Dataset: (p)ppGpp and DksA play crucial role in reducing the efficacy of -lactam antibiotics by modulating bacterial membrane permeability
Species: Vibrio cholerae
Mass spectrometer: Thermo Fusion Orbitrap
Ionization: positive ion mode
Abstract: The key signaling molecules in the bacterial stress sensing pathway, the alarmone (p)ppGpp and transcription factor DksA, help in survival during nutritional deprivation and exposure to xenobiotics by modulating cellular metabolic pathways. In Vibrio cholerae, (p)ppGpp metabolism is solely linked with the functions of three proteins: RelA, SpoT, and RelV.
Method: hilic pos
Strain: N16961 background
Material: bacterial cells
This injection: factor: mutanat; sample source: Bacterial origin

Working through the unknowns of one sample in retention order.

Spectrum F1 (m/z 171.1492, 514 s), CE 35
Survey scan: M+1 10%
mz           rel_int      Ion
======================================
72.0449      100          C3H6NO+ loss of C6H13N
171.1496     38           C9H19N2O+ precursor
89.0715      33           C3H9N2O+ loss of C6H10
83.0858      27           C6H11+ loss of C3H8N2O
94.9299      19
120.1632     19
68.9416      19
75.9653      18
114.8896     15
-> Tentatively 3-Cyclohexyl-1,1-dimethylurea, CN(C)C(=O)NC1CCCCC1 (C9H18N2O, [M+H]+). This scan alone may not settle the call.
Candidates for C9H18N2O [M+H]+, with the chance of each: 3-Cyclohexyl-1,1-dimethylurea, CN(C)C(=O)NC1CCCCC1: 0.56; N,N,4,4,6-pentamethyl-5,6-dihydro-1,3-oxazin-2-amine, CC1CC(C)(C)N=C(N(C)C)O1: 0.04; something else: 0.40

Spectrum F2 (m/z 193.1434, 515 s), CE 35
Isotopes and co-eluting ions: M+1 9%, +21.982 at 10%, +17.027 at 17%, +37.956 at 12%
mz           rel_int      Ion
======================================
59.0496      100          C3H7O+ loss of C6H14O3
57.0337      4            C3H5O+ loss of C6H16O3
-> The ion is C9H21O4+.
Candidates for C9H20O4 [M+H]+, with the chance of each: 2-[2-(2-hydroxypropoxy)propoxy]propan-1-ol, CC(O)COC(C)COC(C)CO: 0.30; 3-[3-(3-hydroxypropoxy)propoxy]propan-1-ol, OCCCOCCCOCCCO: 0.11; CC(CO)OCCCOCCCO (in silico): 0.03; something else: 0.56

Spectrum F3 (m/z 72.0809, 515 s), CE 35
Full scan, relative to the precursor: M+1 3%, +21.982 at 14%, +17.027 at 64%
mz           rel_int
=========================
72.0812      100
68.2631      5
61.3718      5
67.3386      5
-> The ion is C4H10N+. This ion alone may not settle the call.

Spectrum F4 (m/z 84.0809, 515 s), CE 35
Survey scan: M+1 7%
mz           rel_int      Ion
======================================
84.0813      100          C5H10N+ precursor
56.0499      34           C3H6N+ loss of C2H4
79.7765      3
63.5726      3
52.3164      2
-> The ion is C5H10N+. This scan alone may not settle the call.
Candidates for C5H9N [M+H]+, with the chance of each: Pentanenitrile, CCCCC#N: 0.14; 2-Methylbutyronitrile, CCC(C)C#N: 0.05; something else: 0.81

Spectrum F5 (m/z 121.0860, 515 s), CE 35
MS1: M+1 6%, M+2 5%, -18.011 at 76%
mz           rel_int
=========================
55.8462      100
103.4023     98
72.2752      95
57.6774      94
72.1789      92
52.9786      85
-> Ion formula probably C5H13O3+. This scan alone may not settle the call. Some main peaks are unassigned, so the spectrum may be mixed.

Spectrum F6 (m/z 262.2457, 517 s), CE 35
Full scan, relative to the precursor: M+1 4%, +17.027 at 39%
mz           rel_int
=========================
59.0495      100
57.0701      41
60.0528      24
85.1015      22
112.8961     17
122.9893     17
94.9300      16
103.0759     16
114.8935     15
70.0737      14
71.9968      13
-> Likely formula C15H32O3 ([M+H]+, ion C15H33O3+). Likely class: Organooxygen compounds. The selected precursor is its M+1 isotope peak.

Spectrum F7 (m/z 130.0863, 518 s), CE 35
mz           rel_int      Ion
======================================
70.0656      100          C4H8N+ loss of C2H4O2
112.0875     7
71.0496      7            C4H7O+ loss of C2H5NO
84.0813      5            C5H10N+ loss of CH2O2
-> Likely formula C6H11NO2 ([M+H]+, ion C6H12NO2+). The spectrum may be mixed.

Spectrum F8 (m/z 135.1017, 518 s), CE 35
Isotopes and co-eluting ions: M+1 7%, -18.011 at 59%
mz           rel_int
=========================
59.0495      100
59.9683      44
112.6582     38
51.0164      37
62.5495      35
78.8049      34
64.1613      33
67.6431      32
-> Likely formula C6H14O3 ([M+H]+, ion C6H15O3+). Some main peaks are unassigned, so the spectrum may be mixed.

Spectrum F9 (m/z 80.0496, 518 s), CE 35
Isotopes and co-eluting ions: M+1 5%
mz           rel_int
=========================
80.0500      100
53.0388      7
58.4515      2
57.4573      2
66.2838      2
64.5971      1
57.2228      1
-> The ion is C5H6N+. This scan alone may not settle the call.

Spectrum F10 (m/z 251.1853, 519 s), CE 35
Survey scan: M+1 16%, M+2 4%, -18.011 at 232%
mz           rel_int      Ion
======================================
59.0496      100          C3H7O+ loss of C9H20O4
57.0337      14           C3H5O+ loss of C9H22O4
117.0915     7            C6H13O2+ loss of C6H14O3
112.8958     6
195.0364     5
187.0497     5
-> Tentatively Tetrapropylene glycol, CC(O)COC(C)COC(C)COC(C)CO or a related isomer (C12H26O5, [M+H]+). Likely class: Organooxygen compounds.
Candidates for C12H26O5 [M+H]+, with the chance of each: Tetrapropylene glycol, CC(O)COC(C)COC(C)COC(C)CO: 0.32; CC(O)COCC(C)OC(C)COCC(C)O: 0.07; 1-[2-[2-(2-hydroxypropoxy)propoxy]propoxy]propan-2-ol, CC(O)COCC(C)OCC(C)OCC(C)O: 0.06; 3-[3-[3-(3-hydroxypropoxy)propoxy]propoxy]propan-1-ol, OCCCOCCCOCCCOCCCO: 0.04; something else: 0.51

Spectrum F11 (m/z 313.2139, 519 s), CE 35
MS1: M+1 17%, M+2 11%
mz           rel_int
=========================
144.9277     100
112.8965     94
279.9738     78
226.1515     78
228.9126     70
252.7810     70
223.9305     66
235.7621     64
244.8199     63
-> The ion is C16H34KO3+. This ion alone may not settle the call. Some main peaks are unassigned, so the spectrum may be mixed.

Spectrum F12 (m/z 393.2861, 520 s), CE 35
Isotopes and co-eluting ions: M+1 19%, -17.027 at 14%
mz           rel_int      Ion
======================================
376.2613     100          C21H34N3O3+ loss of NH3
302.1872     8
57.0701      7            C4H9+
292.2025     7            C16H26N3O2+ loss of C5H11NO
209.1293     6            C11H17N2O2+ loss of C10H20N2O
112.8962     5
176.8762     5
-> Tentatively CC(C)(C)C(=O)Nc1cc(NC(=O)C(C)(C)C)cc(NC(=O)C(C)(C)C)c1 or a related isomer (C21H33N3O3, [M+NH4]+). Likely class: Benzene and substituted derivatives.
Candidates for C21H33N3O3 [M+NH4]+, with the chance of each: CC(C)(C)C(=O)Nc1cc(NC(=O)C(C)(C)C)cc(NC(=O)C(C)(C)C)c1: 0.43; something else: 0.57

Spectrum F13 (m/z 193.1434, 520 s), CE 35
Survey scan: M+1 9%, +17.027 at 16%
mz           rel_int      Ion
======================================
59.0496      100          C3H7O+ loss of C6H14O3
-> The ion is C9H21O4+. This scan alone may not settle the call.
Candidates for C9H20O4 [M+H]+, with the chance of each: 2-[2-(2-hydroxypropoxy)propoxy]propan-1-ol, CC(O)COC(C)COC(C)CO: 0.30; 3-[3-(3-hydroxypropoxy)propoxy]propan-1-ol, OCCCOCCCOCCCO: 0.09; CC(CO)OCCCOCCCO (in silico): 0.03; something else: 0.58

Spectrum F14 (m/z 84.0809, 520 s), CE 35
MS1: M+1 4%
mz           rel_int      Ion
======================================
84.0813      100          C5H10N+ precursor
56.0499      39           C3H6N+ loss of C2H4
52.4015      6
72.7934      6
74.2805      5
63.8375      5
53.5602      5
56.5688      5
-> Likely formula C5H9N ([M+H]+, ion C5H10N+). This scan alone may not settle the call.
Candidates for C5H9N [M+H]+, with the chance of each: 2-Methylbutyronitrile, CCC(C)C#N: 0.29; 1-methyl-1-azaspiro[2.2]pentane, CN1CC12CC2: 0.03; something else: 0.68

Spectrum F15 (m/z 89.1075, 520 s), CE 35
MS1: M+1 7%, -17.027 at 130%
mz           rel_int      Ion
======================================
72.0812      100          C4H10N+ loss of NH3
-> Likely formula C4H12N2 ([M+H]+, ion C4H13N2+). Likely class: Organonitrogen compounds. This scan alone may not settle the call.
Candidates for C4H12N2 [M+H]+, with the chance of each: Putrescine, NCCCCN: 0.33; 1,1-Dimethylethylenediamine, CN(C)CCN: 0.06; 1-N'-ethylethane-1,1-diamine, CCNC(C)N: 0.03; something else: 0.58

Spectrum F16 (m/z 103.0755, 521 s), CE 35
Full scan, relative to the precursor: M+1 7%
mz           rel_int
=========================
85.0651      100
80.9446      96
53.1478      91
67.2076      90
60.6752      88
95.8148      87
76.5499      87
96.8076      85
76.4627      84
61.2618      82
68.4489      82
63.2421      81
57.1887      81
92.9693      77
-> Likely formula C5H10O2 ([M+H]+, ion C5H11O2+). Some main peaks are unassigned, so the spectrum may be mixed.

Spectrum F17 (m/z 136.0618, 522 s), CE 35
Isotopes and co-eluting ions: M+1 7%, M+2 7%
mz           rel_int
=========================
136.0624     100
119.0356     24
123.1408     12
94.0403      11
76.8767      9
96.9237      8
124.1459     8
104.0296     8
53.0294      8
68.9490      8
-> The ion is C5H6N5+.

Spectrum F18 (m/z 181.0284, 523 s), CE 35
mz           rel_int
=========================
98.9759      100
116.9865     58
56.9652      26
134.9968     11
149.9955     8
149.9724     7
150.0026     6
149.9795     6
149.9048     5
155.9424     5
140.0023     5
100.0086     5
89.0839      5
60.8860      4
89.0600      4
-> Reads as inorganic or metal-containing ion.

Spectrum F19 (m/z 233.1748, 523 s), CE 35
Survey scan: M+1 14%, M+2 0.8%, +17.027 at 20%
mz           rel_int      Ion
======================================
57.0339      100          C3H5O+ loss of C9H20O3
59.0496      39           C3H7O+ loss of C9H18O3
221.1590     7
133.0213     7
93.1016      7
59.9964      7
74.9752      7
201.9314     6
181.9509     6
58.8960      6
-> The ion is C12H25O4+. This scan alone may not settle the call.

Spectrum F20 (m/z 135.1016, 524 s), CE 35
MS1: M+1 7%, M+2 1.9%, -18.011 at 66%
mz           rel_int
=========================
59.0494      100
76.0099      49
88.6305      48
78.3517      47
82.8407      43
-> The ion is C6H15O3+. This scan alone may not settle the call. Some main peaks are unassigned, so the spectrum may be mixed.

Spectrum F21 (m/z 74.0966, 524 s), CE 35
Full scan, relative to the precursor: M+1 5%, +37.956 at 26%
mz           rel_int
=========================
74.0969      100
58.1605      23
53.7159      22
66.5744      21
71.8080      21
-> Ion formula probably C4H12N+. This scan alone may not settle the call.

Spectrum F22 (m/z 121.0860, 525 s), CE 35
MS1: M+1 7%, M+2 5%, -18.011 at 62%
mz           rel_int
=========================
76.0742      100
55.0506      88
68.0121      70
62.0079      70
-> Ion formula probably C5H13O3+. Some main peaks are unassigned, so the spectrum may be mixed.

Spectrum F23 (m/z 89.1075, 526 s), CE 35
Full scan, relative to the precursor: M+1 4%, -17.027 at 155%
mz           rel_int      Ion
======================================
72.0812      100          C4H10N+ loss of NH3
-> Likely formula C4H12N2 ([M+H]+, ion C4H13N2+). Likely class: Organonitrogen compounds.
Candidates for C4H12N2 [M+H]+, with the chance of each: Putrescine, NCCCCN: 0.30; 1,1-Dimethylethylenediamine, CN(C)CCN: 0.04; N-Ethylethylenediamine, CCNCCN: 0.03; something else: 0.63

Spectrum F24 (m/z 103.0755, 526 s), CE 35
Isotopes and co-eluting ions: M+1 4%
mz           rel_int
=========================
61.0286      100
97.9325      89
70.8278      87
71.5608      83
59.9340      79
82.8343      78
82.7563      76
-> Likely formula C5H10O2 ([M+H]+, ion C5H11O2+). Some main peaks are unassigned, so the spectrum may be mixed.

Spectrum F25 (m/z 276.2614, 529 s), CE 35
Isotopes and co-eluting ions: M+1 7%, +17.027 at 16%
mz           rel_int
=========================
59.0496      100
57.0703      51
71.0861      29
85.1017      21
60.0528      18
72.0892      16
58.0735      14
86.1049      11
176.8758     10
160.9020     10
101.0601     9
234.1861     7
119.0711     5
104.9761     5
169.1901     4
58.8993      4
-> Likely formula C16H34O3 ([M+H]+, ion C16H35O3+). The selected precursor is its M+1 isotope peak.
